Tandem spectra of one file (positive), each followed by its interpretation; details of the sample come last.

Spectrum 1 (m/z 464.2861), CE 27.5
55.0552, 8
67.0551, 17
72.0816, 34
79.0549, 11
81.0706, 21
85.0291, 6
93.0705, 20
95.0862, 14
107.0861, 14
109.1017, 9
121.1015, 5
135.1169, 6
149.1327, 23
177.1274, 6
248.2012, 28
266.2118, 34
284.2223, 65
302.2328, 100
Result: C22H42NO9+; most likely C22H41NO9 as [M+H]+. No structure assigned. (p = 0.87).
Peak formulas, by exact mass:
  302.2328 = C16H32NO4+ loss of C6H10O5
  284.2223 = C16H30NO3+ loss of C6H12O6
  266.2118 = C16H28NO2+ loss of C6H14O7
  248.2012 = C16H26NO+
  177.1274 = C12H17O+
  149.1327 = C11H17+
  135.1169 = C10H15+
  121.1015 = C9H13+
  109.1017 = C8H13+
  107.0861 = C8H11+
  95.0862 = C7H11+
  93.0705 = C7H9+
  85.0291 = C4H5O2+
  81.0706 = C6H9+
  79.0549 = C6H7+
  72.0816 = C4H10N+
  67.0551 = C5H7+
  55.0552 = C4H7+

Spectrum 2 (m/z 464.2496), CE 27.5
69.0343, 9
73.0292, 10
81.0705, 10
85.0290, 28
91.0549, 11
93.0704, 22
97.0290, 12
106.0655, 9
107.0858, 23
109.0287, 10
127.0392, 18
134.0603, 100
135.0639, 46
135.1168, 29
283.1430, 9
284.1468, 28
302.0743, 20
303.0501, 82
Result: Tentative composition C21H38NO10+. (p = 0.78).
Peak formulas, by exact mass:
  135.1168 = C10H15+
  127.0392 = C6H7O3+
  109.0287 = C6H5O2+
  107.0858 = C8H11+
  97.0290 = C5H5O2+
  93.0704 = C7H9+
  91.0549 = C7H7+
  85.0290 = C4H5O2+
  81.0705 = C6H9+
  73.0292 = C3H5O2+
  69.0343 = C4H5O+

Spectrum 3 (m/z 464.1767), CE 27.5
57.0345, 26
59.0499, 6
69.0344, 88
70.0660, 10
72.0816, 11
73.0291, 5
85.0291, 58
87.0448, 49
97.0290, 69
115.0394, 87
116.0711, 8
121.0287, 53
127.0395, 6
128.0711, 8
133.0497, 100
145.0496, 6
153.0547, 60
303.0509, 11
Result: [M+NH4]+ of C19H26O12; a weak lead is Gaultherin, COC(=O)c1ccccc1OC1OC(COC2OCC(O)C(O)C2O)C(O)C(O)C1O or something close to it. Likely class: Organooxygen compounds. (p = 0.62).
Chance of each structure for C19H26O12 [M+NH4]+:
  Gaultherin, COC(=O)c1ccccc1OC1OC(COC2OCC(O)C(O)C2O)C(O)C(O)C1O 62%
  not listed 38%
Peak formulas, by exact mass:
  153.0547 = C8H9O3+
  145.0496 = C6H9O4+
  133.0497 = C5H9O4+
  127.0395 = C6H7O3+
  121.0287 = C7H5O2+
  115.0394 = C5H7O3+
  97.0290 = C5H5O2+
  87.0448 = C4H7O2+
  85.0291 = C4H5O2+
  73.0291 = C3H5O2+
  69.0344 = C4H5O+
  59.0499 = C3H7O+
  57.0345 = C3H5O+

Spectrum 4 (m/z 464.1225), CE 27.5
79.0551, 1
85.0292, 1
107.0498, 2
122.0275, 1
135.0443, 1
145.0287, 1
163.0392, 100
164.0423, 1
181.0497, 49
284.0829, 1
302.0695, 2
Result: Tentative composition C18H26NO11S+. (p = 0.86).
Peak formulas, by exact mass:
  181.0497 = C9H9O4+
  163.0392 = C9H7O3+

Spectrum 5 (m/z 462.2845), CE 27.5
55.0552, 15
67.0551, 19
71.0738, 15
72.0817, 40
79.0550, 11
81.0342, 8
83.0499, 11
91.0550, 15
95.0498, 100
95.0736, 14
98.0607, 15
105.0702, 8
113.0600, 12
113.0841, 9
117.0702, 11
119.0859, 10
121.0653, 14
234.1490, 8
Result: Tentative composition C26H40NO6+. (p = 0.82).
Peak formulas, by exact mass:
  234.1490 = C14H20NO2+
  121.0653 = C8H9O+
  119.0859 = C9H11+
  117.0702 = C9H9+
  113.0600 = C6H9O2+
  105.0702 = C8H9+
  98.0607 = C5H8NO+
  95.0498 = C6H7O+
  91.0550 = C7H7+
  83.0499 = C5H7O+
  81.0342 = C5H5O+
  79.0550 = C6H7+
  72.0817 = C4H10N+
  67.0551 = C5H7+
  55.0552 = C4H7+

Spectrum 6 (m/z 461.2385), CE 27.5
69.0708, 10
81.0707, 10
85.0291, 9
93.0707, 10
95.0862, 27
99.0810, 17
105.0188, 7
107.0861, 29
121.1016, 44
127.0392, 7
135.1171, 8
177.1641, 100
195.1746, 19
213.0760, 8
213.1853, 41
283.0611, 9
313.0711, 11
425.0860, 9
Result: C22H37O10+; most likely C22H36O10 as [M+H]+. No structure assigned. (p = 0.74).
Peak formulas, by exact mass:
  213.1853 = C13H25O2+
  213.0760 = C10H13O5+
  195.1746 = C13H23O+
  177.1641 = C13H21+
  135.1171 = C10H15+
  127.0392 = C6H7O3+
  121.1016 = C9H13+
  107.0861 = C8H11+
  105.0188 = C3H5O4+
  99.0810 = C6H11O+
  95.0862 = C7H11+
  93.0707 = C7H9+
  85.0291 = C4H5O2+
  81.0707 = C6H9+
  69.0708 = C5H9+

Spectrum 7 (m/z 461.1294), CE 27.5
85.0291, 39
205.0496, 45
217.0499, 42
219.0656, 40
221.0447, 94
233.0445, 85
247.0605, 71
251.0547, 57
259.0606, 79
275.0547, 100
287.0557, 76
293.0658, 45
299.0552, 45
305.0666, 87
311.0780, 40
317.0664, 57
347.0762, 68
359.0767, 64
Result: C19H25O13+; most likely C19H24O13 as [M+H]+. No structure assigned. (p = 0.84).
Chance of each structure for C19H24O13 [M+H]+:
  O=C1OC2C(OC(CO)C(O)C2O)c2c1cc(O)c(C1OC(CO)C(O)C(O)C1O)c2O (in silico) 13%
  O=C1OC2C(OC(CO)C(O)C2O)c2c1cc(C1OC(CO)C(O)C(O)C1O)c(O)c2O (in silico) 3%
  CC(=O)c1c(O)c(C2OC(CO)C(O)C2O)c(O)c2c1OC1(OC(CO)C(O)C1O)C2O (in silico) 3%
  not listed 81%
Peak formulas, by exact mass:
  359.0767 = C18H15O8+ loss of CH10O5
  347.0762 = C17H15O8+ loss of C2H10O5
  317.0664 = C16H13O7+ loss of C3H12O6
  311.0780 = C14H15O8+ loss of C5H10O5
  299.0552 = C16H11O6+ loss of C3H14O7
  293.0658 = C14H13O7+ loss of C5H12O6
  251.0547 = C12H11O6+
  247.0605 = C13H11O5+
  233.0445 = C12H9O5+
  221.0447 = C11H9O5+
  219.0656 = C12H11O4+
  217.0499 = C12H9O4+
  205.0496 = C11H9O4+
  85.0291 = C4H5O2+

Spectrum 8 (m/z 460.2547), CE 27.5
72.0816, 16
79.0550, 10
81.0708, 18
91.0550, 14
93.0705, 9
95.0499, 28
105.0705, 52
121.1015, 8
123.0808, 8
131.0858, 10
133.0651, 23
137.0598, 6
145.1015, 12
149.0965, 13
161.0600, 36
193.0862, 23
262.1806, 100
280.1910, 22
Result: C22H38NO9+; most likely C22H37NO9 as [M+H]+. No structure assigned. (p = 0.82).
Peak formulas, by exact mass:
  280.1910 = C16H26NO3+ loss of C6H12O6
  262.1806 = C16H24NO2+ loss of C6H14O7
  193.0862 = C11H13O3+
  161.0600 = C10H9O2+
  149.0965 = C10H13O+
  145.1015 = C11H13+
  137.0598 = C8H9O2+
  133.0651 = C9H9O+
  131.0858 = C10H11+
  123.0808 = C8H11O+
  121.1015 = C9H13+
  105.0705 = C8H9+
  95.0499 = C6H7O+
  93.0705 = C7H9+
  91.0550 = C7H7+
  81.0708 = C6H9+
  79.0550 = C6H7+
  72.0816 = C4H10N+

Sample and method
Species named by the depositors: Zanthoxylum armatum
Acquired on: Q Exactive
Title: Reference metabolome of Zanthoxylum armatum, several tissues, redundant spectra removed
